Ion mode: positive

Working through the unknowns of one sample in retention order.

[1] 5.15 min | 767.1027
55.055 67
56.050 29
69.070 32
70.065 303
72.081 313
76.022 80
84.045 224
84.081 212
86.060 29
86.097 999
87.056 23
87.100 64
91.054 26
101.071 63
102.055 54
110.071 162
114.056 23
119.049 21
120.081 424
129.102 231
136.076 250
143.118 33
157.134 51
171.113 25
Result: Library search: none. Formula: undetermined. Fragments with one fitting formula: 157.134 C8H17N2O+, 136.076 C8H10NO+, 129.102 C6H13N2O+, 120.081 C8H10N+, 110.071 C5H8N3+, 102.055 C4H8NO2+, 101.071 C4H9N2O+, 86.097 C5H12N+, 84.081 C5H10N+, 84.045 C4H6NO+, 72.081 C4H10N+, 70.065 C4H8N+, 55.055 C4H7+.

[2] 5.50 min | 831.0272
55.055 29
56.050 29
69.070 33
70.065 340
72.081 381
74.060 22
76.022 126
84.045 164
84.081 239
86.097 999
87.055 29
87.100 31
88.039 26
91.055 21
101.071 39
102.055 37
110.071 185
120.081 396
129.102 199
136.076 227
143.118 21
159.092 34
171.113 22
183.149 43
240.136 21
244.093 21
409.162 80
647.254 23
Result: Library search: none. Formula: undetermined. Fragments with one fitting formula: 136.076 C8H10NO+, 129.102 C6H13N2O+, 120.081 C8H10N+, 110.071 C5H8N3+, 86.097 C5H12N+, 84.081 C5H10N+, 84.045 C4H6NO+, 72.081 C4H10N+, 70.065 C4H8N+.

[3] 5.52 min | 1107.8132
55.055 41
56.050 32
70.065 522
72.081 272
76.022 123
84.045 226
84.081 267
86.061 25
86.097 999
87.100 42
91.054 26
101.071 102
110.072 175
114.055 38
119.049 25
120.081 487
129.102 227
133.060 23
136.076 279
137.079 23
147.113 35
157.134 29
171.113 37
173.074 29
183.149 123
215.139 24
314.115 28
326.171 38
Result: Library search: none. Formula: undetermined. Fragments with one fitting formula: 136.076 C8H10NO+, 129.102 C6H13N2O+, 120.081 C8H10N+, 110.072 C5H8N3+, 101.071 C4H9N2O+, 86.097 C5H12N+, 84.081 C5H10N+, 84.045 C4H6NO+, 72.081 C4H10N+, 70.065 C4H8N+.

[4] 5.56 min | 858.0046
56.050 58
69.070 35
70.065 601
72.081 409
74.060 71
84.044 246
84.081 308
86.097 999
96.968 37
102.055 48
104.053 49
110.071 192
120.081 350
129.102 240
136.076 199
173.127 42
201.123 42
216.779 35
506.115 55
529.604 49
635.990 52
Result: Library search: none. Formula: undetermined. Fragments with one fitting formula: 136.076 C8H10NO+, 129.102 C6H13N2O+, 120.081 C8H10N+, 110.071 C5H8N3+, 86.097 C5H12N+, 84.081 C5H10N+, 84.044 C4H6NO+, 74.060 C3H8NO+, 72.081 C4H10N+, 70.065 C4H8N+, 56.050 C3H6N+.

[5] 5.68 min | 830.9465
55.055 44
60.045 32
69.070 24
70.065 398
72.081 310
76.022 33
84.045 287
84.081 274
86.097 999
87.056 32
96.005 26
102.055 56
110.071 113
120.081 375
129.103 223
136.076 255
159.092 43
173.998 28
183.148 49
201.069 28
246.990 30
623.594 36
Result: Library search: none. Formula: undetermined. Fragments with one fitting formula: 136.076 C8H10NO+, 129.103 C6H13N2O+, 120.081 C8H10N+, 110.071 C5H8N3+, 102.055 C4H8NO2+, 86.097 C5H12N+, 84.081 C5H10N+, 84.045 C4H6NO+, 72.081 C4H10N+, 70.065 C4H8N+.

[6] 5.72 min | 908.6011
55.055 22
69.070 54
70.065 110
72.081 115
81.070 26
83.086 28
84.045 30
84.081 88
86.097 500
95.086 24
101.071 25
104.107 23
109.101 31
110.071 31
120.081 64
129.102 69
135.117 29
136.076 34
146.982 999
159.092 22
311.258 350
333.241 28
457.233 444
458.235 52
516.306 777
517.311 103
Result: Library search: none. Formula: undetermined. Fragments with one fitting formula: 129.102 C6H13N2O+, 120.081 C8H10N+, 86.097 C5H12N+, 84.081 C5H10N+, 72.081 C4H10N+, 70.065 C4H8N+, 69.070 C5H9+.

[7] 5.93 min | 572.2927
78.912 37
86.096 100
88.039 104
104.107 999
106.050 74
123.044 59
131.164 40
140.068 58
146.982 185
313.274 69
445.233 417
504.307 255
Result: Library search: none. Formula: undetermined. Fragments with one fitting formula: 123.044 C7H7O2+, 106.050 C3H8NO3+, 104.107 C5H14NO+, 88.039 C3H6NO2+, 86.096 C5H12N+.

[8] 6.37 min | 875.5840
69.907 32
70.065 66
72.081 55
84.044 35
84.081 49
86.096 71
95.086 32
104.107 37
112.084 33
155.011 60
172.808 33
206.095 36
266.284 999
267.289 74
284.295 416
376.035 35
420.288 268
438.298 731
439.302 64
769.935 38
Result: Best ion formula, uncertain: C42H89N2O12P2+. (p = 0.58).
Peak assignments: 438.298: C21H45NO6P+ | 420.288: C21H43NO5P+ | 284.295: C18H38NO+ | 266.284: C18H36N+ | 155.011: C3H8O5P+ | 86.096: C5H12N+ | 84.081: C5H10N+ | 72.081: C4H10N+ | 70.065: C4H8N+

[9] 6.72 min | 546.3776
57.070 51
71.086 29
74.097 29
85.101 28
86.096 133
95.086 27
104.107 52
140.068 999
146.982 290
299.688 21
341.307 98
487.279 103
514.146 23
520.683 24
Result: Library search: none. Formula: undetermined. Fragments with one fitting formula: 104.107 C5H14NO+, 86.096 C5H12N+, 57.070 C4H9+.

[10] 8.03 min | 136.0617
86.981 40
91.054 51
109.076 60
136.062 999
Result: Best ion formula, uncertain: C5H6N5+.
